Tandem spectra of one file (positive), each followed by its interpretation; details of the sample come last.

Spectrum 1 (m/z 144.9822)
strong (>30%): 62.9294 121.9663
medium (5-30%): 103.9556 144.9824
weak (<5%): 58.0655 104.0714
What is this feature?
Reads as inorganic or metal-containing ion. Confidence 0.80. Elutes at 353 s. Energy setting: 53.

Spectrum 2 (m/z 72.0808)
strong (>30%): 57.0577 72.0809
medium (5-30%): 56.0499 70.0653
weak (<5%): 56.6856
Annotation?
The ion is C4H10N+. Confidence 1.00. Elutes at 357 s. Energy setting: 53.
Peaks: 56.0499 C3H6N+; 72.0809 precursor

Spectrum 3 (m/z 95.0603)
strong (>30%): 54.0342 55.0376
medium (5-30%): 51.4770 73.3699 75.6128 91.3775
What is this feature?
The ion is C5H7N2+. Much of the strong signal is not assigned to this ion. Elutes at 357 s. Energy setting: 53.

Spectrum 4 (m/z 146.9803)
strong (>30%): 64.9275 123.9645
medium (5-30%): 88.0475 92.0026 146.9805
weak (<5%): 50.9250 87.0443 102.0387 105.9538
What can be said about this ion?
Reads as inorganic or metal-containing ion. Confidence 0.80. Elutes at 387 s. Energy setting: 53.

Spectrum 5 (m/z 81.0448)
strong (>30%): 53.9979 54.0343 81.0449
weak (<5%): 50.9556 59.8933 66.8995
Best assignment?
Ion C4H5N2+, likely [M+H]+ of C4H4N2; structure open. Confidence 0.88. Elutes at 390 s. Energy setting: 53.
Possible structures for C4H4N2 [M+H]+ (probability): Pyrimidine, c1cncnc1 (0.29); Pyridazine, c1ccnnc1 (0.07); Pyrazine, c1cnccn1 (0.07); other (0.57)
Peaks: 54.0343 C3H4N+; 81.0449 precursor

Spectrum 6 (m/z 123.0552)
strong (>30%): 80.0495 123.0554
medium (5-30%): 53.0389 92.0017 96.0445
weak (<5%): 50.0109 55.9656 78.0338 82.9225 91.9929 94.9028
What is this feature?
Likely Nicotinamide, NC(=O)c1cccnc1 (C6H6N2O, [M+H]+). Confidence 0.88. Elutes at 390 s. Energy setting: 53.
Possible structures for C6H6N2O [M+H]+ (probability): Nicotinamide, NC(=O)c1cccnc1 (0.88); Isonicotinamide, NC(=O)c1ccncc1 (0.04); other (0.08)
Peaks: 53.0389 C4H5+; 78.0338 C5H4N+; 80.0495 C5H6N+; 96.0445 C5H6NO+; 123.0554 precursor

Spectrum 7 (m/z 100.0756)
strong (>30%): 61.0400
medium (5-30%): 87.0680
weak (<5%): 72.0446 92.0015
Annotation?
The ion is C5H10NO+. Much of the strong signal is not assigned to this ion. Elutes at 390 s. Energy setting: 53.

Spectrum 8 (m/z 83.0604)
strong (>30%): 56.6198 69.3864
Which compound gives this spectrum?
Best ion formula, uncertain: C4H7N2+. This scan alone may not settle the call. Much of the strong signal is not assigned to this ion. Elutes at 393 s. Energy setting: 53.

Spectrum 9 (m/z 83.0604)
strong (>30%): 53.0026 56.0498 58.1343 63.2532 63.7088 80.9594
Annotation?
Ion C4H7N2+, likely [M+H]+ of C4H6N2; structure open. Much of the strong signal is not assigned to this ion. Elutes at 393 s. Energy setting: 53.

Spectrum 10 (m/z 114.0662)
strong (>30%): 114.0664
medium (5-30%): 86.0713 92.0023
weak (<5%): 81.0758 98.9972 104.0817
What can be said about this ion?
Best ion formula, uncertain: C4H8N3O+. Elutes at 393 s. Energy setting: 53.

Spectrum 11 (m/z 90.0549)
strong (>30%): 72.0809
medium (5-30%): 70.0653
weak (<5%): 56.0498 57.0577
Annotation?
The ion is C3H8NO2+. Much of the strong signal is not assigned to this ion. The spectrum may be mixed. Elutes at 397 s. Energy setting: 53.

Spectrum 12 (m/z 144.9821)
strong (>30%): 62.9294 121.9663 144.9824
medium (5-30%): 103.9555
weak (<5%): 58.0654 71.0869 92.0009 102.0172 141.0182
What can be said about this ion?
Reads as inorganic or metal-containing ion. Confidence 0.80. Elutes at 400 s. Energy setting: 53.

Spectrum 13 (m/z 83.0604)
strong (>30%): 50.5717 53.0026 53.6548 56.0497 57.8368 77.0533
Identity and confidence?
Ion C4H7N2+, likely [M+H]+ of C4H6N2; structure open. Much of the strong signal is not assigned to this ion. Elutes at 416 s. Energy setting: 53.

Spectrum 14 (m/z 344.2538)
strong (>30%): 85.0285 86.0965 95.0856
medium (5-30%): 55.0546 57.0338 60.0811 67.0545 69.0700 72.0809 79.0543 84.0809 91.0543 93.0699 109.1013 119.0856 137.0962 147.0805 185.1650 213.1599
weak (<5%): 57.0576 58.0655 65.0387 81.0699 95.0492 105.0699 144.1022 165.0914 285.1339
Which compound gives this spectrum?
Ion C17H34N3O4+, likely [M+H]+ of C17H33N3O4; structure open. This scan alone may not settle the call. Confidence 0.90. The spectrum may be mixed. Elutes at 436 s. Energy setting: 53.
Peaks: 55.0546 C4H7+; 57.0338 C3H5O+; 60.0811 C3H10N+; 67.0545 C5H7+; 69.0700 C5H9+; 72.0809 C4H10N+; 79.0543 C6H7+; 81.0699 C6H9+; 84.0809 C5H10N+; 85.0285 C4H5O2+; 86.0965 C5H12N+; 91.0543 C7H7+; 93.0699 C7H9+; 95.0492 C6H7O+; 95.0856 C7H11+; 109.1013 C8H13+; 119.0856 C9H11+; 137.0962 C9H13O+; 147.0805 C10H11O+; 165.0914 C10H13O2+; 185.1650 C10H21N2O+; 213.1599 C11H21N2O2+

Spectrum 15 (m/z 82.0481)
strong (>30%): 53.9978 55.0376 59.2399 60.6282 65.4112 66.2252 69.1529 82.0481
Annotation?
The ion is C4H5N2+. The selected precursor is its M+1 isotope peak. Elutes at 437 s. Energy setting: 53.

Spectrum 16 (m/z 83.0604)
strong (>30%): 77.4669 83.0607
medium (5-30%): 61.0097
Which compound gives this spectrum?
The ion is C4H7N2+. This scan alone may not settle the call. Elutes at 439 s. Energy setting: 53.

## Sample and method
Sample origin: Mus musculus
Mass spectrometer: Thermo Q Exactive Orbitrap
Treatment: intracerebroventricular leptin
Material: duodenum intestinal content
Dose: 3 µg per mouse
Time: 4 h after injection
Sample: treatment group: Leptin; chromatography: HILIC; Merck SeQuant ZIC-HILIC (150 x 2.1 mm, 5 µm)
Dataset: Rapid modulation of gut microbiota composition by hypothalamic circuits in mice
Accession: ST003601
